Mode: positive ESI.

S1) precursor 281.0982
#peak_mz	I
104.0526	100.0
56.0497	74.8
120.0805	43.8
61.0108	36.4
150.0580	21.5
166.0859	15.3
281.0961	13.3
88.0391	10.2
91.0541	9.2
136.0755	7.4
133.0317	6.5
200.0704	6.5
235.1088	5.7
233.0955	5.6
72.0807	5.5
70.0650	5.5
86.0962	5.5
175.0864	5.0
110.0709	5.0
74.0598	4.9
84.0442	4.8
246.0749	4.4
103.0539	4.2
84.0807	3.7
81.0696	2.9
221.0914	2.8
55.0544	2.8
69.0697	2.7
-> Likely H-met-met-oh, CSCCC(N)C(=O)NC(CCSC)C(=O)O or a close isomer (C10H20N2O3S2, [M+H]+). Confidence 0.77. Eluted at 56 s.
Assigned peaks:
56.0497 C3H6N+
61.0108 C2H5S+
70.0650 C4H8N+
72.0807 C4H10N+
74.0598 C3H8NO+
84.0442 C4H6NO+ (loss of C6H15NO2S2)
86.0962 C5H12N+ (loss of C5H9NO3S2)
88.0391 C3H6NO2+ (loss of C7H15NOS2)
91.0541 C7H7+ (loss of C3H14N2O3S2)
103.0539 C8H7+ (loss of C2H14N2O3S2)
104.0526 C4H10NS+ (loss of C6H11NO3S)
120.0805 C8H10N+ (loss of C2H11NO3S2)
133.0317 C5H9O2S+ (loss of C5H12N2OS)
136.0755 C8H10NO+ (loss of C2H11NO2S2)
150.0580 C5H12NO2S+ (loss of C5H9NOS)
166.0859 C9H12NO2+ (loss of CH9NOS2)
233.0955 C9H17N2O3S+ (loss of CH4S)
281.0961 precursor
Ranked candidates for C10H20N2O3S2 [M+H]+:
H-met-met-oh, CSCCC(N)C(=O)NC(CCSC)C(=O)O, p=0.77
none of these, p=0.23

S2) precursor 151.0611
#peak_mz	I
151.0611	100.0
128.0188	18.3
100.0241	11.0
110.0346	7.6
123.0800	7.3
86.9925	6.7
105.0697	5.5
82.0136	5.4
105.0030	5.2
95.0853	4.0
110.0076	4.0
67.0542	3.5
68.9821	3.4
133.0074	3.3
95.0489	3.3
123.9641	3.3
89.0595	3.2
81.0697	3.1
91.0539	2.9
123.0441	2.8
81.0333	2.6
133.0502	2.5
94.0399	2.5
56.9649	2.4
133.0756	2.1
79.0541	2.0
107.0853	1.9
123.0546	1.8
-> Composition C6H7N4O+; not identified further. Eluted at 56 s.

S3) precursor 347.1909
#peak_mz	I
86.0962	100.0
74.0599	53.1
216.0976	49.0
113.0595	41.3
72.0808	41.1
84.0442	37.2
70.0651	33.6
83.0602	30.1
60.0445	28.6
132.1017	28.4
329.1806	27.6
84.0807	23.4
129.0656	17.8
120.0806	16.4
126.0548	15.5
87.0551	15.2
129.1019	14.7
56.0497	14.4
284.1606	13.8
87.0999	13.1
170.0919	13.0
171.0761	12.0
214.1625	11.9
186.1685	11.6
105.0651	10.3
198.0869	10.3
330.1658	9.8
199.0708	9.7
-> Tentatively Ser-Gln-Ile, CCC(C)C(NC(=O)C(CCC(N)=O)NC(=O)C(N)CO)C(=O)O or a related isomer (C14H26N4O6, [M+H]+). Confidence 0.52. Eluted at 59 s.
Assigned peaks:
56.0497 C3H6N+
60.0445 C2H6NO+
70.0651 C4H8N+
72.0808 C4H10N+
74.0599 C3H8NO+
83.0602 C4H7N2+
84.0442 C4H6NO+
84.0807 C5H10N+
86.0962 C5H12N+
87.0551 C3H7N2O+
105.0651 C3H9N2O2+
113.0595 C6H9O2+
120.0806 C8H10N+
126.0548 C6H8NO2+
129.0656 C5H9N2O2+
129.1019 C6H13N2O+
132.1017 C6H14NO2+
170.0919 C7H12N3O2+ (loss of C7H15NO4)
171.0761 C7H11N2O3+ (loss of C7H16N2O3)
198.0869 C8H12N3O3+ (loss of C6H15NO3)
199.0708 C8H11N2O4+ (loss of C6H16N2O2)
216.0976 C8H14N3O4+ (loss of C6H13NO2)
284.1606 C13H22N3O4+ (loss of CH5NO2)
329.1806 C14H25N4O5+ (loss of H2O)
330.1658 C14H24N3O6+ (loss of NH3)
Ranked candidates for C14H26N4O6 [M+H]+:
Ser-Gln-Ile, CCC(C)C(NC(=O)C(CCC(N)=O)NC(=O)C(N)CO)C(=O)O, p=0.13
Ser-Gln-Leu, CC(C)CC(NC(=O)C(CCC(N)=O)NC(=O)C(N)CO)C(=O)O, p=0.10
none of these, p=0.77

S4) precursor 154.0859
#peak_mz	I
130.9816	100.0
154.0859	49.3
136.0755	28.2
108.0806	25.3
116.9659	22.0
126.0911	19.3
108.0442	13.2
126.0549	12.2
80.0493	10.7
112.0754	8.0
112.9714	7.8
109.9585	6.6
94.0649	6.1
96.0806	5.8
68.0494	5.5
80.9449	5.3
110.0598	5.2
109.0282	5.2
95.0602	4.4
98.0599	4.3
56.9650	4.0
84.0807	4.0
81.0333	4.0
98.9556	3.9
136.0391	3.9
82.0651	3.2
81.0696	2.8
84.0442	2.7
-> Composition C8H12NO2+; not identified further. Eluted at 60 s.

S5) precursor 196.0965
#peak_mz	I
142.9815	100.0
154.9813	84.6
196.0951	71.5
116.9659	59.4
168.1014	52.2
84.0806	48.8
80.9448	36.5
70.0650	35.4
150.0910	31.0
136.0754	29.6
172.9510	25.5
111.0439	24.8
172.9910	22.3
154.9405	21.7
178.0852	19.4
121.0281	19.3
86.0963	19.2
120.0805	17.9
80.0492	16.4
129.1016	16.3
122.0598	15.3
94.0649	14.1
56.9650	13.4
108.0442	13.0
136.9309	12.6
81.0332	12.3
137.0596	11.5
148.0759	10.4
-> Composition C10H14NO3+; not identified further. Eluted at 59 s.

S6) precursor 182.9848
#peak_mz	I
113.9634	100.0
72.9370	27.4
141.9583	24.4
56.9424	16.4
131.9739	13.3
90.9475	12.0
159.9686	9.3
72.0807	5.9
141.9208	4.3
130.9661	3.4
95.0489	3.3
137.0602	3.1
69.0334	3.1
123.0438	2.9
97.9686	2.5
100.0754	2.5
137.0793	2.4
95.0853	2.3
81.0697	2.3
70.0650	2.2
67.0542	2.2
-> Reads as inorganic or metal-containing ion. Confidence 0.80. Eluted at 52 s.

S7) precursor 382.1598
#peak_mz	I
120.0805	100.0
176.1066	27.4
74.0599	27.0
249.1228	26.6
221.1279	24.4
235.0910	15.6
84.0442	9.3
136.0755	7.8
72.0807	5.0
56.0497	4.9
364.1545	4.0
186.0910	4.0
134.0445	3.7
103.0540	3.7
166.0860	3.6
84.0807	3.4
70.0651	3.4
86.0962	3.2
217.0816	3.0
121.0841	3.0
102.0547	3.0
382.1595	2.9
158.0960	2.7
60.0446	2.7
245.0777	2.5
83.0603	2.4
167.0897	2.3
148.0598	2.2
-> Tentatively Phe-Thr-Asp, CC(O)C(NC(=O)C(N)Cc1ccccc1)C(=O)NC(CC(=O)O)C(=O)O or a related isomer (C17H23N3O7, [M+H]+). Confidence 0.52. Eluted at 48 s.
Assigned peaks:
56.0497 C3H6N+
72.0807 C4H10N+
74.0599 C3H8NO+
84.0442 C4H6NO+
120.0805 C8H10N+
136.0755 C8H10NO+
176.1066 C11H14NO+
221.1279 C12H17N2O2+ (loss of C5H7NO5)
235.0910 C8H15N2O6+ (loss of C9H9NO)
249.1228 C13H17N2O3+ (loss of C4H7NO4)
382.1595 precursor
Ranked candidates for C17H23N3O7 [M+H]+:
Phe-Thr-Asp, CC(O)C(NC(=O)C(N)Cc1ccccc1)C(=O)NC(CC(=O)O)C(=O)O, p=0.52
none of these, p=0.48

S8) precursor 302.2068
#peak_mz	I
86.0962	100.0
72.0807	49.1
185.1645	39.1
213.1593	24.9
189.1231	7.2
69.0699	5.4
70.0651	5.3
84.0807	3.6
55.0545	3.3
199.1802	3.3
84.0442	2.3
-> Tentatively Ile-Val-Ala, CCC(C)C(N)C(=O)NC(C(=O)NC(C)C(=O)O)C(C)C or a related isomer (C14H27N3O4, [M+H]+). Confidence 0.51. Eluted at 54 s.
Assigned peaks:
69.0699 C5H9+
70.0651 C4H8N+
72.0807 C4H10N+
86.0962 C5H12N+
185.1645 C10H21N2O+ (loss of C4H7NO3)
189.1231 C8H17N2O3+ (loss of C6H11NO)
213.1593 C11H21N2O2+ (loss of C3H7NO2)
Ranked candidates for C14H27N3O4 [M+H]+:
Ile-Val-Ala, CCC(C)C(N)C(=O)NC(C(=O)NC(C)C(=O)O)C(C)C, p=0.24
Val-Ile-Ala, CCC(C)C(NC(=O)C(N)C(C)C)C(=O)NC(C)C(=O)O, p=0.04
Leu-Val-Ala, CC(C)CC(N)C(=O)NC(C(=O)NC(C)C(=O)O)C(C)C, p=0.03
none of these, p=0.69

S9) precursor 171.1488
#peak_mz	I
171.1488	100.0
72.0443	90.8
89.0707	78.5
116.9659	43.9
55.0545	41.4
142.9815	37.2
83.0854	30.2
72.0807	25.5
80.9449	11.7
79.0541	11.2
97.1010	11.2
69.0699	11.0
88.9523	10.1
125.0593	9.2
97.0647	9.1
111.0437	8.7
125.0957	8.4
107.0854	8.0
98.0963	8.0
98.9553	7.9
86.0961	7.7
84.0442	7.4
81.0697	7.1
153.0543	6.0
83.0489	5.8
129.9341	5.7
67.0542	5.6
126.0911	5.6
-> Ion C9H19N2O+, likely [M+H]+ of C9H18N2O; structure open. Confidence 0.84. Eluted at 57 s.
Assigned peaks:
55.0545 C4H7+ (loss of C5H12N2O)
67.0542 C5H7+ (loss of C4H12N2O)
69.0699 C5H9+ (loss of C4H10N2O)
72.0443 C3H6NO+ (loss of C6H13N)
72.0807 C4H10N+ (loss of C5H9NO)
79.0541 C6H7+ (loss of C3H12N2O)
81.0697 C6H9+ (loss of C3H10N2O)
83.0489 C5H7O+ (loss of C4H12N2)
83.0854 C6H11+ (loss of C3H8N2O)
84.0442 C4H6NO+ (loss of C5H13N)
86.0961 C5H12N+ (loss of C4H7NO)
89.0707 C3H9N2O+ (loss of C6H10)
97.0647 C6H9O+ (loss of C3H10N2)
97.1010 C7H13+ (loss of C2H6N2O)
98.0963 C6H12N+ (loss of C3H7NO)
107.0854 C8H11+ (loss of CH8N2O)
125.0957 C8H13O+ (loss of CH6N2)
126.0911 C7H12NO+ (loss of C2H7N)
171.1488 precursor
Ranked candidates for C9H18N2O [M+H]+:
3-Cyclohexyl-1,1-dimethylurea, CN(C)C(=O)NC1CCCCC1, p=0.16
none of these, p=0.84

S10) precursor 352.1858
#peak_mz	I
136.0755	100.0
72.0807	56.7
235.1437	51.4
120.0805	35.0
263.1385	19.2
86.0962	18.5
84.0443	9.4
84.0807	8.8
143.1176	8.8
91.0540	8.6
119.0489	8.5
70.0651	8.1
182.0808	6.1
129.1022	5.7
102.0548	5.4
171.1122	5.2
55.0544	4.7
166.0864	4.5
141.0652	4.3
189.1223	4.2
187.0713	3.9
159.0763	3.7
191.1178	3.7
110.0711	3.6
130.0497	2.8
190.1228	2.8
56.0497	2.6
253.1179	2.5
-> Tentatively Val-Ala-Tyr, CC(NC(=O)C(N)C(C)C)C(=O)NC(Cc1ccc(O)cc1)C(=O)O or a related isomer (C17H25N3O5, [M+H]+). Confidence 0.52. Eluted at 55 s.
Assigned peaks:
55.0544 C4H7+
70.0651 C4H8N+
72.0807 C4H10N+
84.0443 C4H6NO+
84.0807 C5H10N+
86.0962 C5H12N+
91.0540 C7H7+
102.0548 C4H8NO2+
119.0489 C8H7O+
120.0805 C8H10N+
129.1022 C6H13N2O+
136.0755 C8H10NO+
141.0652 C6H9N2O2+
143.1176 C7H15N2O+
166.0864 C9H12NO2+ (loss of C8H14N2O3)
171.1122 C8H15N2O2+ (loss of C9H11NO3)
182.0808 C9H12NO3+ (loss of C8H14N2O2)
189.1223 C8H17N2O3+ (loss of C9H9NO2)
235.1437 C13H19N2O2+ (loss of C4H7NO3)
263.1385 C14H19N2O3+ (loss of C3H7NO2)
Ranked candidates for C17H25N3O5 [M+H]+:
Val-Ala-Tyr, CC(NC(=O)C(N)C(C)C)C(=O)NC(Cc1ccc(O)cc1)C(=O)O, p=0.36
Ala-Val-Tyr, CC(N)C(=O)NC(C(=O)NC(Cc1ccc(O)cc1)C(=O)O)C(C)C, p=0.03
none of these, p=0.61

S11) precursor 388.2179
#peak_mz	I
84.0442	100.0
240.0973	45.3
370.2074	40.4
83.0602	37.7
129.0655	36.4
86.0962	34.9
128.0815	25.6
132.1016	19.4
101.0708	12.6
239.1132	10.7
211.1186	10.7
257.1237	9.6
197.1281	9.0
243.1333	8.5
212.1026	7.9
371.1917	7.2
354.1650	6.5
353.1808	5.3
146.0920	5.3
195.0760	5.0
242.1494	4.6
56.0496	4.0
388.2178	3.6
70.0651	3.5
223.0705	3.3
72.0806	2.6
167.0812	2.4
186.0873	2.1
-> Tentatively Gln-Gln-Ile, CCC(C)C(NC(=O)C(CCC(N)=O)NC(=O)C(N)CCC(N)=O)C(=O)O or a related isomer (C16H29N5O6, [M+H]+). Confidence 0.51. Eluted at 57 s.
Assigned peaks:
56.0496 C3H6N+
83.0602 C4H7N2+
84.0442 C4H6NO+
86.0962 C5H12N+
101.0708 C4H9N2O+
128.0815 C5H10N3O+
129.0655 C5H9N2O2+
132.1016 C6H14NO2+
146.0920 C5H12N3O2+
195.0760 C9H11N2O3+ (loss of C7H19N3O3)
197.1281 C10H17N2O2+ (loss of C6H13N3O4)
211.1186 C9H15N4O2+ (loss of C7H15NO4)
212.1026 C9H14N3O3+ (loss of C7H16N2O3)
239.1132 C10H15N4O3+ (loss of C6H15NO3)
240.0973 C10H14N3O4+ (loss of C6H16N2O2)
242.1494 C11H20N3O3+ (loss of C5H10N2O3)
243.1333 C11H19N2O4+ (loss of C5H11N3O2)
257.1237 C10H17N4O4+ (loss of C6H13NO2)
353.1808 C16H25N4O5+ (loss of H2O + NH3)
370.2074 C16H28N5O5+ (loss of H2O)
371.1917 C16H27N4O6+ (loss of NH3)
388.2178 precursor
Ranked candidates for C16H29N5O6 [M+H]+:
Gln-Gln-Leu, CC(C)CC(NC(=O)C(CCC(N)=O)NC(=O)C(N)CCC(N)=O)C(=O)O, p=0.28
Gln-Gln-Ile, CCC(C)C(NC(=O)C(CCC(N)=O)NC(=O)C(N)CCC(N)=O)C(=O)O, p=0.15
none of these, p=0.57

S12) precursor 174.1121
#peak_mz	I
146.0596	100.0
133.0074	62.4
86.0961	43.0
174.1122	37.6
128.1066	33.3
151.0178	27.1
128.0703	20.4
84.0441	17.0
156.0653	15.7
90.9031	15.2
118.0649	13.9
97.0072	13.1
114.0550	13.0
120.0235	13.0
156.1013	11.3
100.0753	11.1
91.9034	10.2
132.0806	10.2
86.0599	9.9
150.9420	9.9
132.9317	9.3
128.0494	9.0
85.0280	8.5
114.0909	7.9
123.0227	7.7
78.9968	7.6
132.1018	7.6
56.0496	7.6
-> Composition C8H16NO3+; not identified further. Eluted at 51 s.

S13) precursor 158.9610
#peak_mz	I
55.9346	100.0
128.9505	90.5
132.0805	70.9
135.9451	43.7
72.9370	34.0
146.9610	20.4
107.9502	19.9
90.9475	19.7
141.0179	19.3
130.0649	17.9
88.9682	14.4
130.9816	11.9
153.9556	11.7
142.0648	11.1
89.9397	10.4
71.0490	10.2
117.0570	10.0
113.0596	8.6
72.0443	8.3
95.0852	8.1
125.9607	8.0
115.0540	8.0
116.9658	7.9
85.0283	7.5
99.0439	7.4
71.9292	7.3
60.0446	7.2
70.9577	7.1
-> Reads as inorganic or metal-containing ion. Confidence 0.80. Eluted at 58 s.

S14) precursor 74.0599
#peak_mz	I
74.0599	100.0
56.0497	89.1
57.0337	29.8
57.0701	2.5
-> Tentatively Aminoacetone, CC(=O)CN (C3H7NO, [M+H]+). Confidence 0.52. Eluted at 53 s.
Assigned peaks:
56.0497 C3H6N+ (loss of H2O)
57.0337 C3H5O+ (loss of NH3)
74.0599 precursor
Ranked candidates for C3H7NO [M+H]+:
Aminoacetone, CC(=O)CN, p=0.52
none of these, p=0.48

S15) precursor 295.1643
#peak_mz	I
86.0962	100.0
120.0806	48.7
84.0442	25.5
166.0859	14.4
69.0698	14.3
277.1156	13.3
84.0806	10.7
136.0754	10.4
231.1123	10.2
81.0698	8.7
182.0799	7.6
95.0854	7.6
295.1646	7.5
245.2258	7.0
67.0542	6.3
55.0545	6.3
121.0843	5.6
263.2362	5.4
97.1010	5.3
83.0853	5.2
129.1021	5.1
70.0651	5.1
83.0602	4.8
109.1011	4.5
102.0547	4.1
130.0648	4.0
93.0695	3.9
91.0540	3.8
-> Tentatively H-Leu-Tyr-OH, CC(C)CC(N)C(=O)NC(Cc1ccc(O)cc1)C(=O)O or a related isomer (C15H22N2O4, [M+H]+). Confidence 0.53. Eluted at 57 s.
Assigned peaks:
55.0545 C4H7+
67.0542 C5H7+
69.0698 C5H9+
70.0651 C4H8N+
81.0698 C6H9+
83.0602 C4H7N2+
83.0853 C6H11+
84.0442 C4H6NO+
84.0806 C5H10N+
86.0962 C5H12N+
95.0854 C7H11+
97.1010 C7H13+ (loss of C8H10N2O4)
102.0547 C4H8NO2+ (loss of C11H15NO2)
109.1011 C8H13+ (loss of C7H10N2O4)
120.0806 C8H10N+ (loss of C7H13NO4)
129.1021 C6H13N2O+ (loss of C9H10O3)
136.0754 C8H10NO+ (loss of C7H13NO3)
166.0859 C9H12NO2+ (loss of C6H11NO2)
182.0799 C9H12NO3+ (loss of C6H11NO)
231.1123 C13H15N2O2+ (loss of C2H8O2)
295.1646 precursor
Ranked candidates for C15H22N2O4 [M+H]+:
H-Leu-Tyr-OH, CC(C)CC(N)C(=O)NC(Cc1ccc(O)cc1)C(=O)O, p=0.53
Ile-Tyr, CCC(C)C(N)C(=O)NC(Cc1ccc(O)cc1)C(=O)O, p=0.11
none of these, p=0.36

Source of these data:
Organism: Mus musculus
MS platform: Q Exactive
Material: stomach tissue
Method: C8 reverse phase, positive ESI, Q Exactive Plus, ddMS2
Study: Mice GIMap Stomach Positive
